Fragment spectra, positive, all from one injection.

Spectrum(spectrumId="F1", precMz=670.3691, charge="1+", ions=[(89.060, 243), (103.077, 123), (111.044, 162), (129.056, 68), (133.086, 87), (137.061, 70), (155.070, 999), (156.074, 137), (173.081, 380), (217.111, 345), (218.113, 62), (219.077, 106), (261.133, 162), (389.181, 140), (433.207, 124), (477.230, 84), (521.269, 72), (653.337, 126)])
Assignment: Ion formula probably C30H56NO15+. A better scan would help confirm this. (p = 0.85). Elutes at 4.7 min.
Peak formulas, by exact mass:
  m/z 653.337 C30H53O15+ loss of NH3
  m/z 477.230 C22H37O11+
  m/z 433.207 C20H33O10+
  m/z 389.181 C18H29O9+
  m/z 261.133 C12H21O6+
  m/z 137.061 C8H9O2+
  m/z 129.056 C6H9O3+
  m/z 111.044 C6H7O2+
  m/z 103.077 C5H11O2+
  m/z 89.060 C4H9O2+

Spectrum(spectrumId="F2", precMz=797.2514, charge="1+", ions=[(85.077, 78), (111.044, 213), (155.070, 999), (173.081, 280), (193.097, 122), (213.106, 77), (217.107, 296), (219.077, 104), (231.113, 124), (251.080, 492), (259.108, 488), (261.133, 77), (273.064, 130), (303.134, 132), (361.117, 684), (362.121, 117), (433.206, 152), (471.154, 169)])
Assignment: Small ions: 85.077 C4H9N2+. No formula scored well. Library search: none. Elutes at 4.9 min.

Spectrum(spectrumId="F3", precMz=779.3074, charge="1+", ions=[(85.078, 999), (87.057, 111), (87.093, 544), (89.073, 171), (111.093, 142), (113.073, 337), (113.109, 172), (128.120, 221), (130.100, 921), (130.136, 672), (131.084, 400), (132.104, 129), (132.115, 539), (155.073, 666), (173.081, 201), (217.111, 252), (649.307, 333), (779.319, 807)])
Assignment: Small ions: 132.115 C5H14N3O+, 132.104 C6H14NO2+, 130.136 C6H16N3+, 113.109 C6H13N2+, 113.073 C5H9N2O+, 111.093 C6H11N2+, 89.073 C3H9N2O+, 87.093 C4H11N2+, 87.057 C3H7N2O+, 85.078 C4H9N2+. No formula scored well. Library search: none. Elutes at 4.9 min.

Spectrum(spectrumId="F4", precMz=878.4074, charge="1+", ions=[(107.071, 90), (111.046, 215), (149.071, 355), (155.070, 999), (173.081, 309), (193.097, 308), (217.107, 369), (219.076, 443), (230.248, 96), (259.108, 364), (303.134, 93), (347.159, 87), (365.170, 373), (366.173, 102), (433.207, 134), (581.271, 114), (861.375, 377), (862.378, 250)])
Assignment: Ion formula probably C41H60N5O16+. (p = 0.58). Elutes at 5.1 min.
Peak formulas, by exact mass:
  m/z 862.378 C40H56N5O16+ loss of CH4
  m/z 861.375 C41H57N4O16+ loss of NH3
  m/z 259.108 C14H15N2O3+
  m/z 230.248 C14H32NO+
  m/z 219.076 C11H11N2O3+
  m/z 193.097 C10H13N2O2+
  m/z 149.071 C8H9N2O+
  m/z 111.046 C6H7O2+
  m/z 107.071 C4H11O3+

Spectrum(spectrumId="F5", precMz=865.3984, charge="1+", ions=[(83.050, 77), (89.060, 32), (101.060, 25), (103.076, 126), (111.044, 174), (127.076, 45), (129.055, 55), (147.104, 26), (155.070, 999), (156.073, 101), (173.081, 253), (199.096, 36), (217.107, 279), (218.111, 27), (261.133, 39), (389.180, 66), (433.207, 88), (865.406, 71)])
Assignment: Ion formula probably C40H65O20+. (p = 0.81). Elutes at 6.4 min.
Peak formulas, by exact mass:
  m/z 865.406 C40H65O20+ precursor
  m/z 389.180 C18H29O9+
  m/z 217.107 C10H17O5+
  m/z 129.055 C6H9O3+
  m/z 127.076 C7H11O2+
  m/z 111.044 C6H7O2+
  m/z 103.076 C5H11O2+
  m/z 83.050 C5H7O+

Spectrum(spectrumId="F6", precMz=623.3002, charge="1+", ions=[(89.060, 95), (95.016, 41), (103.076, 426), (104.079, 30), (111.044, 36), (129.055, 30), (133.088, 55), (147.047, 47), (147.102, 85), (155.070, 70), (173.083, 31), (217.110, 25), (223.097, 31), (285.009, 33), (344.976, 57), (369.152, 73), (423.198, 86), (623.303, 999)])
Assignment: Small ions: 89.060 C4H9O2+. Commonly read as 89.060 (polyethylene glycol unit), though other structures fit. Ranked ion formulas (unconfirmed): C31H47N2O9S+ 0.16. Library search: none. Elutes at 6.5 min.

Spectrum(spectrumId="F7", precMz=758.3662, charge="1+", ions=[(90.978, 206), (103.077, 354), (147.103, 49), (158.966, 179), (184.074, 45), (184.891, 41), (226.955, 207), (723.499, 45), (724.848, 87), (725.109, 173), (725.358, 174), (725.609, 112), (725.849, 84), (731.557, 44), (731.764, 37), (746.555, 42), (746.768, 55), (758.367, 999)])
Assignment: Small ions: 103.077 C5H11O2+. No formula scored well. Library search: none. Elutes at 10.8 min.

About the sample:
Organism: Homo sapiens
Acquired on: Q Exactive
Preparation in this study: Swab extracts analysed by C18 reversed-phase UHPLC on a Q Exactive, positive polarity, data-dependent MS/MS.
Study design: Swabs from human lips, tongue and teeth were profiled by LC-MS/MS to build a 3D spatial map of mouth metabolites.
Material: mouth swab
Method: C18 RP-UHPLC, Q Exactive, positive mode
Project: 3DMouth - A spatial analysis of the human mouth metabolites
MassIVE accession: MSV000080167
